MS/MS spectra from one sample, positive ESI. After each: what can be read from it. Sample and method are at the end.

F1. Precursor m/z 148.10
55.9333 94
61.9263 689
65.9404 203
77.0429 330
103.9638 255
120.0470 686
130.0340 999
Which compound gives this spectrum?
Likely inorganic or metal-containing ion. This scan alone may not settle the call. Confidence 0.77. Observed at 169 s.

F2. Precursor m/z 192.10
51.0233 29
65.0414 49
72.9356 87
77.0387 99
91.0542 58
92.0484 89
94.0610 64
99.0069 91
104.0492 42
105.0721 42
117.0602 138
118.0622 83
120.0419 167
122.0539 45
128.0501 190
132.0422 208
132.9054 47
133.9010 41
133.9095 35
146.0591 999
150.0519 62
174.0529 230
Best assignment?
Likely inorganic or metal-containing ion. This scan alone may not settle the call. Confidence 0.78. Observed at 169 s.

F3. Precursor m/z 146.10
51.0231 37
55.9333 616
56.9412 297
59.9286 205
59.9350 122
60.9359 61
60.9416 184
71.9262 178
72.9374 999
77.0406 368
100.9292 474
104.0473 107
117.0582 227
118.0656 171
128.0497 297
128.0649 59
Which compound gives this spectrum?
Likely inorganic or metal-containing ion. This scan alone may not settle the call. Confidence 0.78. Observed at 170 s.

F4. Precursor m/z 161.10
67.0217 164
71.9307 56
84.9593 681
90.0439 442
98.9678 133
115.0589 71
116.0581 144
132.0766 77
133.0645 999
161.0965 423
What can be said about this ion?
Likely inorganic or metal-containing ion. This scan alone may not settle the call. Confidence 0.78. Observed at 170 s.

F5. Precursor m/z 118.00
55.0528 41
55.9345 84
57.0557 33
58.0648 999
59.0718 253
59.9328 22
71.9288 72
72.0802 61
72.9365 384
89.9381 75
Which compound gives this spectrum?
Likely inorganic or metal-containing ion. Confidence 0.80. Observed at 170 s.

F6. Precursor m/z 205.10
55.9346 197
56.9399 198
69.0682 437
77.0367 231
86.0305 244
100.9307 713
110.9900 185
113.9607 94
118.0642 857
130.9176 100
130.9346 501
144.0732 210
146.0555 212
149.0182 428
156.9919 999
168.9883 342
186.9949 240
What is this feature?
Likely inorganic or metal-containing ion. This scan alone may not settle the call. Confidence 0.78. Observed at 170 s.

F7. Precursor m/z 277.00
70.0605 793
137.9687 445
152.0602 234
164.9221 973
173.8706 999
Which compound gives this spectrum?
Likely inorganic or metal-containing ion. This scan alone may not settle the call. Confidence 0.78. Observed at 170 s.

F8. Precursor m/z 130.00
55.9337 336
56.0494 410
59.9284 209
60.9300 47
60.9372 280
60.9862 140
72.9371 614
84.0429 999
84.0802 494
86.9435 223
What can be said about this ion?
Likely inorganic or metal-containing ion. This scan alone may not settle the call. Confidence 0.78. Observed at 170 s.

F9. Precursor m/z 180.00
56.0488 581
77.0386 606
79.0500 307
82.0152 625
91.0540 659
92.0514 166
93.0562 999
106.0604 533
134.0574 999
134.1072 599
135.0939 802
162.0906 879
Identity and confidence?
Likely inorganic or metal-containing ion. This scan alone may not settle the call. Confidence 0.78. Observed at 170 s.

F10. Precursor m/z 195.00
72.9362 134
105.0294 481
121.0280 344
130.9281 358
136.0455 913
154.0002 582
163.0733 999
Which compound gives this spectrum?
Likely inorganic or metal-containing ion. This scan alone may not settle the call. Confidence 0.78. Observed at 170 s.

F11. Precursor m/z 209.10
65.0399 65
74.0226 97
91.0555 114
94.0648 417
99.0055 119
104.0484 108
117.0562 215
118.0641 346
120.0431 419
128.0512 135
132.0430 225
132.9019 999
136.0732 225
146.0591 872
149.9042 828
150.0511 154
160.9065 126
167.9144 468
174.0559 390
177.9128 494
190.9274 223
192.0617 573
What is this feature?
Likely inorganic or metal-containing ion. This scan alone may not settle the call. Confidence 0.78. Observed at 171 s.

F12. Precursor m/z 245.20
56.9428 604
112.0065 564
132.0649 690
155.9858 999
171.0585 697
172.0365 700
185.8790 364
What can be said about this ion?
Likely inorganic or metal-containing ion. This scan alone may not settle the call. Confidence 0.78. Observed at 171 s.

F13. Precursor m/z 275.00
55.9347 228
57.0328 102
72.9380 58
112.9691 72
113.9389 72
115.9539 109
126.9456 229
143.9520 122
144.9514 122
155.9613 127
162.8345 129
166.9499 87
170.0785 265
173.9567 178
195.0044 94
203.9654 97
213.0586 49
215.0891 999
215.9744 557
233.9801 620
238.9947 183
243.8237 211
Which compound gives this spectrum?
Likely inorganic or metal-containing ion. This scan alone may not settle the call. Confidence 0.78. Observed at 171 s.

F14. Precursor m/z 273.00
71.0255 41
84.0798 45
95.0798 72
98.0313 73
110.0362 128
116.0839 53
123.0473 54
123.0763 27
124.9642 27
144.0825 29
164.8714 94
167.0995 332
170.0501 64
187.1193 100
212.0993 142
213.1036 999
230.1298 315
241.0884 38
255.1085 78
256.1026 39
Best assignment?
Likely inorganic or metal-containing ion. This scan alone may not settle the call. Confidence 0.78. Observed at 171 s.

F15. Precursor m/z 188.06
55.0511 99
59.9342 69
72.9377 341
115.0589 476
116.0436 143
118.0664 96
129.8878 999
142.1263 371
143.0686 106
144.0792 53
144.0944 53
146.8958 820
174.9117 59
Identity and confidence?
Likely inorganic or metal-containing ion. This scan alone may not settle the call. Confidence 0.78. Observed at 171 s.

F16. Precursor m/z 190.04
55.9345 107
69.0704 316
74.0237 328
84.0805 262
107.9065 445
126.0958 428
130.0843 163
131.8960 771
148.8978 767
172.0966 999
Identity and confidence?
Likely inorganic or metal-containing ion. This scan alone may not settle the call. Confidence 0.78. Observed at 171 s.

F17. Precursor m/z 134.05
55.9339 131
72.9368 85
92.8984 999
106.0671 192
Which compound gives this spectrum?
Likely inorganic or metal-containing ion. This scan alone may not settle the call. Confidence 0.78. Observed at 172 s.

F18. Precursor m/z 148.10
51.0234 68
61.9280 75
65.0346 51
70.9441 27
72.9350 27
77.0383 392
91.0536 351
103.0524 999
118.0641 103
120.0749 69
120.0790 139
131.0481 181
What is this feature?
Likely inorganic or metal-containing ion. This scan alone may not settle the call. Confidence 0.75. Observed at 172 s.

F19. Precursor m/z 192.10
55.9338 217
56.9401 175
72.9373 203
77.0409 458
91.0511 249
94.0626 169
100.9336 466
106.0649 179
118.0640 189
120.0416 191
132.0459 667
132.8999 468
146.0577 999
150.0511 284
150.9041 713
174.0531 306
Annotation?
Likely inorganic or metal-containing ion. This scan alone may not settle the call. Confidence 0.78. Observed at 172 s.

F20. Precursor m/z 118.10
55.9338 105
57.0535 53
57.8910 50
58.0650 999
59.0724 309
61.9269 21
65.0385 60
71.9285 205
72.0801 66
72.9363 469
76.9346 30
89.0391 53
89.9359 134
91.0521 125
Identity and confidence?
Formula: undetermined. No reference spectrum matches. Observed at 172 s.

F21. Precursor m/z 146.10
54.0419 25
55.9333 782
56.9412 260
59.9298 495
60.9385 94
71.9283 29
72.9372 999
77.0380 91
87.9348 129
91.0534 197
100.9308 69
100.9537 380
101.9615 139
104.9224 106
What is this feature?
Likely inorganic or metal-containing ion. Confidence 0.80. Observed at 172 s.

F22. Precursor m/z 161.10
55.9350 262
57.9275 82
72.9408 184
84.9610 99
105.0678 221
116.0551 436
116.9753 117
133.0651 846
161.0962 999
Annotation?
Likely inorganic or metal-containing ion. This scan alone may not settle the call. Confidence 0.78. Observed at 172 s.

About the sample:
Source: Mus musculus
MS platform: ABI Sciex 5600 TripleTOF
Study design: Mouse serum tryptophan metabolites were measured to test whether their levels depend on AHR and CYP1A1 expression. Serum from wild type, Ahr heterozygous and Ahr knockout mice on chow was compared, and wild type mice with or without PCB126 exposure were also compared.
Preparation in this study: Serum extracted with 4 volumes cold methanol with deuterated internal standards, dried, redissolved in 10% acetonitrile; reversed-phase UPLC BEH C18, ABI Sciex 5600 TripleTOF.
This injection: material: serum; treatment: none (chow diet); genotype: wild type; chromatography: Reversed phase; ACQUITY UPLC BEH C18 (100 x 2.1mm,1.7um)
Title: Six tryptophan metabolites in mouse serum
